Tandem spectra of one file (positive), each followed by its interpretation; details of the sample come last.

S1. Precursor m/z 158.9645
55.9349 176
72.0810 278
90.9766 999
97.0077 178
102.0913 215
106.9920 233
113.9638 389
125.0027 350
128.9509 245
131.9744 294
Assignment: Likely inorganic or metal-containing ion. This scan alone may not settle the call. Elutes at 290 s.

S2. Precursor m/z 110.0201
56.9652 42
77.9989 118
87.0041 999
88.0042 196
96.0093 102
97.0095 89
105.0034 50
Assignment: Probably not a sample metabolite as such: magnesium adduct ion, MgC2H4N3O+. This scan alone may not settle the call. Elutes at 291 s.

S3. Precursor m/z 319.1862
55.0547 263 C4H7+
56.0499 450 C3H6N+
83.0492 384 C5H7O+
84.0445 901 C4H6NO+
86.0601 315 C4H8NO+
107.0855 236 C8H11+
122.1091 393
123.1169 999 C9H15+
125.0963 588 C8H13O+
170.1176 308 C9H16NO2+
Assignment: C14H27N2O6+; most likely C14H23NO6 as [M+NH4]+. No structure assigned. Class: Fatty Acyls. This ion alone may not settle the call. Elutes at 293 s.

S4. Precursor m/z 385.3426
84.0808 625 C5H10N+
95.0491 76 C6H7O+
95.0857 74 C7H11+
105.0698 422 C8H9+
119.0493 999 C8H7O+
129.1025 639 C6H13N2O+
130.0866 430 C6H12NO2+
147.1131 193 C6H15N2O2+
175.0158 72
385.3424 470 C22H45N2O3+ precursor
Assignment: Likely Lys-C16:0, CCCCCCCCCCCCCCCC(=O)NC(CCCCN)C(=O)O or a close isomer (C22H44N2O3, [M+H]+). Elutes at 294 s.
Candidates for C22H44N2O3 [M+H]+, with the chance of each: Lys-C16:0, CCCCCCCCCCCCCCCC(=O)NC(CCCCN)C(=O)O, p=36%; something else, p=64%

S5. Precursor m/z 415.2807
81.0700 11 C6H9+
85.0284 16 C4H5O2+
107.0855 13 C8H11+
119.0857 109 C9H11+
120.0889 15
121.1012 16 C9H13+
135.1170 13 C10H15+
165.0911 29 C10H13O2+
357.2784 56 C24H37O2+ (H3NaO2 lost)
415.2816 999 C24H40NaO4+ precursor
Assignment: [M+Na]+ of C24H40O4; best candidate, uncertain: Deoxycholic acid, CC(CCC(=O)O)C1CCC2C3CCC4CC(O)CCC4(C)C3CC(O)C12C. Elutes at 296 s.
Candidates for C24H40O4 [M+Na]+, with the chance of each: Deoxycholic acid, CC(CCC(=O)O)C1CCC2C3CCC4CC(O)CCC4(C)C3CC(O)C12C, p=62%; something else, p=38%

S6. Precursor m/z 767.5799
81.0700 97 C6H9+
95.0855 101 C7H11+
107.0856 90 C8H11+
135.1170 109 C10H15+
147.1170 78 C11H15+
175.1485 85 C13H19+
215.1794 119 C16H23+
339.2679 136 C24H35O+
357.2787 999 C24H37O2+
358.2819 270
Assignment: Tentatively CC(CCC(=O)OC1CCC2(C)C(CCC3C2CC(O)C2(C)C(C(C)CCC(=O)O)CCC32)C1)C1CCC2C3CCC4CC(O)CCC4(C)C3CC(O)C12C or a related isomer (C48H78O7, [M+H]+). Elutes at 298 s.

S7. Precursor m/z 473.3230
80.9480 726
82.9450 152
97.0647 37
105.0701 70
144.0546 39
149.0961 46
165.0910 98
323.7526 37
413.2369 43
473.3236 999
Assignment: The ion is C27H46NaO5+. This ion alone may not settle the call. Elutes at 300 s.

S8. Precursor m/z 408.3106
147.1169 91 C11H15+
213.1638 91 C16H21+
319.2419 103 C24H31+ (H11NO4 lost)
337.2523 417 C24H33O+ (H9NO3 lost)
338.2556 140
355.2630 999 C24H35O2+ (2 H2O + NH3 lost)
356.2664 311
357.2788 506
373.2735 342 C24H37O3+ (H2O + NH3 lost)
374.2769 108
Assignment: Tentatively 7alpha-hydroxy-3-oxo-5beta-cholan-24-oate, CC(CCC(=O)O)C1CCC2C3C(O)CC4CC(=O)CCC4(C)C3CCC12C or a related isomer (C24H38O4, [M+NH4]+). Elutes at 302 s.
Candidates for C24H38O4 [M+NH4]+, with the chance of each: 7alpha-hydroxy-3-oxo-5beta-cholan-24-oate, CC(CCC(=O)O)C1CCC2C3C(O)CC4CC(=O)CCC4(C)C3CCC12C, p=42%; 12alpha-hydroxy-3-oxo-5beta-cholan-24-oate, CC(CCC(=O)O)C1CCC2C3CCC4CC(=O)CCC4(C)C3CC(O)C12C, p=24%; 3beta-Hydroxy-11-oxo-5beta-cholan-24-oic Acid, CC(CCC(=O)O)C1CCC2C3CCC4CC(O)CCC4(C)C3C(=O)CC12C, p=6%; CC(CCC(=O)O)C1CCC2C3CC(=O)C4CC(O)CCC4(C)C3CCC12C, p=5%; something else, p=23%

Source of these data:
Sample origin: Homo sapiens
Mass spectrometer: Q Exactive
Material: stool
Method: positive mode, Q Exactive
Clinical group: schizophrenia
Dataset: Schizophrenia and aging study
